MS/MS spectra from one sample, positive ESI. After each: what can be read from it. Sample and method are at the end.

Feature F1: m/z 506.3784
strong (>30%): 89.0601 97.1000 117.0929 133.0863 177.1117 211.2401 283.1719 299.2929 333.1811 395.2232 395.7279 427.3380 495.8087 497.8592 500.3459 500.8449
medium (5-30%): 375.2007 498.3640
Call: Fragments with one fitting formula: 117.0929 C6H13O2+, 97.1000 C7H13+, 89.0601 C4H9O2+. Possible markers: 89.0601 (polyethylene glycol unit). RT 7.4 min.

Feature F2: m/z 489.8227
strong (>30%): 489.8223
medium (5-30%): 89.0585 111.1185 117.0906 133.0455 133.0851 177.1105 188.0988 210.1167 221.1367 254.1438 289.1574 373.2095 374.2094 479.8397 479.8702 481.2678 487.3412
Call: Fragments with one fitting formula: 111.1185 C8H15+, 89.0585 C4H9O2+. Possible markers: 89.0585 (polyethylene glycol unit). RT 7.4 min.

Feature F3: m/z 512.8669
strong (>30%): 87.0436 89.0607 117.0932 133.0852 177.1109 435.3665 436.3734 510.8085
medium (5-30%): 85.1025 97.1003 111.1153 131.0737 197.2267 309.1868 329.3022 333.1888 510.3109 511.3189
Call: Fragments with one fitting formula: 111.1153 C8H15+, 97.1003 C7H13+, 89.0607 C4H9O2+, 87.0436 C4H7O2+, 85.1025 C6H13+. Possible markers: 89.0607 (polyethylene glycol unit). RT 7.1 min.

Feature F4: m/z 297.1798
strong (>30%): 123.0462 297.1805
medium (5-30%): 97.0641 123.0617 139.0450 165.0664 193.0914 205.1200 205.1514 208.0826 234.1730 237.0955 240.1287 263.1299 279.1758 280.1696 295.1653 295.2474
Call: No confident match or formula. RT 2.8 min.

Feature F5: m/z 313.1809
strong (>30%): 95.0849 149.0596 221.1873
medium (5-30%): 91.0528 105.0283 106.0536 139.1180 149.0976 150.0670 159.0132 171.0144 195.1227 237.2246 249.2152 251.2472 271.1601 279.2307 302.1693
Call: Best ion formula, uncertain: C20H25O3+. Much of the strong signal is not assigned to this ion. RT 5.8 min.

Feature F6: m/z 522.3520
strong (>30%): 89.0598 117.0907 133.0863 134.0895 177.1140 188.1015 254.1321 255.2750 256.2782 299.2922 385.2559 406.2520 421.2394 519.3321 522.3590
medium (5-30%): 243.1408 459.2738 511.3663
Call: Fragments with one fitting formula: 89.0598 C4H9O2+. Possible markers: 89.0598 (polyethylene glycol unit). RT 7.4 min.

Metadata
Organism or sample type: Homo sapiens
Acquired on: maXis
Preparation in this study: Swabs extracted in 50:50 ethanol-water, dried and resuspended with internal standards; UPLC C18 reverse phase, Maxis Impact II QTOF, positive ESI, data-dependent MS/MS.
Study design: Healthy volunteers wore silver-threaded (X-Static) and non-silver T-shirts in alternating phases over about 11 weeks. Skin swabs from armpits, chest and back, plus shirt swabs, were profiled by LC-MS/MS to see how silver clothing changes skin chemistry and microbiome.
Time: Week 12
Material: skin swab, armpit
Clinical group: healthy
Method: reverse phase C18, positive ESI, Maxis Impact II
Study: Lululemon clothes study
Repository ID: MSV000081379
